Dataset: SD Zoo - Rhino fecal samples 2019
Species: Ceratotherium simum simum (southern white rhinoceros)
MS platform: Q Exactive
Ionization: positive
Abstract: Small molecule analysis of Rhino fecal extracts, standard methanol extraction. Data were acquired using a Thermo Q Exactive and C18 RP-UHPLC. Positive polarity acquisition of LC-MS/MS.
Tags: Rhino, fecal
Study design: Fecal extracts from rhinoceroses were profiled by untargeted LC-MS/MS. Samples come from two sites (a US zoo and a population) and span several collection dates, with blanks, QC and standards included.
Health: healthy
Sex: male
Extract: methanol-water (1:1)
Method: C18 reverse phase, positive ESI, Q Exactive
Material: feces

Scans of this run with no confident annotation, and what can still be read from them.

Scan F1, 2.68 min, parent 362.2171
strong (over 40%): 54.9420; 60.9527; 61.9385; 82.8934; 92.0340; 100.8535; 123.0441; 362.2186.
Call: Composition C17H32NO7+; not identified further. A better scan would help confirm this. Much of the strong signal is not assigned to this ion.

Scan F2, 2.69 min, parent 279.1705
strong (over 40%): 86.0965 [C5H12N+ (loss of C10H11NO3)]; 120.0809 [C8H10N+ (loss of C7H13NO3)]. weak (up to 10%): 76.8754; 114.0042; 166.0863 [C9H12NO2+ (loss of C6H11NO)]; 239.0895.
Call: Tentatively H-Phe-Leu-OH, CC(C)CC(NC(=O)C(N)Cc1ccccc1)C(=O)O or a related isomer (C15H22N2O3, [M+H]+). Class: Carboxylic acids and derivatives. (p = 0.54)

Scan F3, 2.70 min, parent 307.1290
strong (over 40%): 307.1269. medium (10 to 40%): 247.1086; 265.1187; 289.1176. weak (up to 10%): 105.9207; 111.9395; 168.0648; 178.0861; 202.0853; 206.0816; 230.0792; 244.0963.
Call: Losses from the precursor: H2O to 289.1176, C2H2O to 265.1187, C2H4O2 to 247.1086, C5H7NO3 to 178.0861. No formula scored well. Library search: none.

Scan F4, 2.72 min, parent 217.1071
strong (over 40%): 111.0439 [C6H7O2+ (loss of C4H10O3)]; 155.0702 [C8H11O3+ (loss of C2H6O2)]; 157.0259; 217.1059 [C10H17O5+ (precursor)]. medium (10 to 40%): 83.0493 [C5H7O+ (loss of C5H10O4)]; 129.0546 [C6H9O3+ (loss of C4H8O2)]; 158.0292; 173.0813 [C8H13O4+ (loss of C2H4O)]. weak (up to 10%): 87.0442 [C4H7O2+ (loss of C6H10O3)]; 98.9886; 101.0598 [C5H9O2+ (loss of C5H8O3)]; 199.0979.
Call: C10H17O5+; most likely C10H16O5 as [M+H]+. No structure assigned. (p = 0.79).
Ranked candidates: Lactone G (AA-DEG), O=C1CCCCC(=O)OCCOCCO1 as [M+H]+ 0.30 | bis(2-hydroxyethyl) hexanedioate, O=C(CCCCC(=O)OCCO)OCCO as [M+H-H2O]+ 0.17 | not listed 0.53

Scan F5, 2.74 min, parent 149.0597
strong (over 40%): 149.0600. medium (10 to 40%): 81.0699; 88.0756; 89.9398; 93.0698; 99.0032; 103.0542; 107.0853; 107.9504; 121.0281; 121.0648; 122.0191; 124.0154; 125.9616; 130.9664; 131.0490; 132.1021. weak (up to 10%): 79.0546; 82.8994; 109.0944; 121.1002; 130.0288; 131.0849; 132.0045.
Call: Composition C9H9O2+; not identified further.

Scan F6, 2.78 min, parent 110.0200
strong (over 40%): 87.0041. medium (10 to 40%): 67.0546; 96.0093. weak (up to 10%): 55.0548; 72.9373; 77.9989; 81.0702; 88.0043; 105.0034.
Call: Likely magnesium adduct ion: MgC2H4N3O+. A better scan would help confirm this. (p = 0.90)

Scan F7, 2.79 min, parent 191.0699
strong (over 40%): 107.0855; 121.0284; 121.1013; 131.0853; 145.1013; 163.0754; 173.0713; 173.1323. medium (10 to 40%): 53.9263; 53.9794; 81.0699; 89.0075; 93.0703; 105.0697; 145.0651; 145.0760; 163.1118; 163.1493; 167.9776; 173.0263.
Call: Composition C11H11O3+; not identified further. A better scan would help confirm this.

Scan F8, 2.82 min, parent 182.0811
strong (over 40%): 136.0756 [C8H10NO+ (loss of CH2O2)]; 164.0705 [C9H10NO2+ (loss of H2O)]. medium (10 to 40%): 121.1013. weak (up to 10%): 93.0700 [C7H9+ (loss of C2H3NO3)]; 96.0130; 99.1003; 107.0859 [C8H11+ (loss of CHNO3)]; 113.9636; 119.0853; 121.0642 [C8H9O+ (loss of CH3NO2)]; 123.0805 [C8H11O+ (loss of CHNO2)]; 131.9742; 135.1163; 163.1116; 165.0743; 176.9802.
Call: C9H12NO3+; most likely C9H11NO3 as [M+H]+. No structure assigned. (p = 0.86)
